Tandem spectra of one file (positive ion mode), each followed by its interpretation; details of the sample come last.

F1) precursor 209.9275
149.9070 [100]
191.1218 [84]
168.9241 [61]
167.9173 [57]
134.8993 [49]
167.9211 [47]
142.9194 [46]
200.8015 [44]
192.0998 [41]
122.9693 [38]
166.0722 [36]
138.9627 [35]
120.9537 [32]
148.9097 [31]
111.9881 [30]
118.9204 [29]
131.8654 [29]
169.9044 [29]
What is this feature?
Reads as inorganic or metal-containing ion. A better scan would help confirm this. Confidence 0.78. Observed at 15 s. CE 15.

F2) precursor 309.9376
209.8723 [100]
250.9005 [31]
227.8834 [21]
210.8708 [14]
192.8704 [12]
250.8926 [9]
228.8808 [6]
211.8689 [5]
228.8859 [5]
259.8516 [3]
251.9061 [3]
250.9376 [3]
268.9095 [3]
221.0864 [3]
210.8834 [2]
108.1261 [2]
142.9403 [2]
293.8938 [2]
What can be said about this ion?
Reads as inorganic or metal-containing ion. Confidence 0.80. Observed at 18 s. CE 15.

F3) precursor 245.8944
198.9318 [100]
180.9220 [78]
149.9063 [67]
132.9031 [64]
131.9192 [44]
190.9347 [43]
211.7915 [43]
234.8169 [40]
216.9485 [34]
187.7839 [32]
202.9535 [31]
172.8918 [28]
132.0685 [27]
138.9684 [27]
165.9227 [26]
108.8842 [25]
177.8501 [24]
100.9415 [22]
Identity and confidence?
Reads as inorganic or metal-containing ion. A better scan would help confirm this. Confidence 0.78. Observed at 26 s. CE 15.

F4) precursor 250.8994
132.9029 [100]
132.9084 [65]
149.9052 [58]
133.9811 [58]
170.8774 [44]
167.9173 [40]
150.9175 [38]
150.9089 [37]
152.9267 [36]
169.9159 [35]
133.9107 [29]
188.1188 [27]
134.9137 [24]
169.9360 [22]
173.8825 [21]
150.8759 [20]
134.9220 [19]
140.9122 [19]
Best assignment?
Reads as inorganic or metal-containing ion. A better scan would help confirm this. Confidence 0.78. Observed at 26 s. CE 15.

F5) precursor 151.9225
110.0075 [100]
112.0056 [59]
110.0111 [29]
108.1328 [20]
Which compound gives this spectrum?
Reads as inorganic or metal-containing ion. A better scan would help confirm this. Confidence 0.77. Observed at 31 s. CE 15.

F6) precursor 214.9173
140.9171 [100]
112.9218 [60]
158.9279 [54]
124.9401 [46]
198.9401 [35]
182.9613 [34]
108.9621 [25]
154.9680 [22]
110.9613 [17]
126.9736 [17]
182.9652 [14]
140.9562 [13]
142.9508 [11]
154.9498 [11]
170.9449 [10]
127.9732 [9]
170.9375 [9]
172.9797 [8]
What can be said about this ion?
Reads as inorganic or metal-containing ion. Confidence 0.80. Observed at 32 s. CE 15.

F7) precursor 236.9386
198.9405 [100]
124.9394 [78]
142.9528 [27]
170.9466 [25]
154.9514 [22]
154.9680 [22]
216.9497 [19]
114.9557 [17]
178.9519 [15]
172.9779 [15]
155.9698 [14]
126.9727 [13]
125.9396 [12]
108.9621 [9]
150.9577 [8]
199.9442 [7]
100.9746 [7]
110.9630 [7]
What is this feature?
Reads as inorganic or metal-containing ion. Confidence 0.80. Observed at 33 s. CE 15.

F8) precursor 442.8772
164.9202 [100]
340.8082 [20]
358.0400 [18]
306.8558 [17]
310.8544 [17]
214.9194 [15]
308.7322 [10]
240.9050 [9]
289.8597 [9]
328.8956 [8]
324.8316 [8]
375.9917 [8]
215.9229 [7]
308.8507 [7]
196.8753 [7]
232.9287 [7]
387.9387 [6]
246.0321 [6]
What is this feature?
Reads as inorganic or metal-containing ion. A better scan would help confirm this. Confidence 0.78. Observed at 36 s. CE 15.

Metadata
Mass spectrometer: Waters SYNAPT G2-S
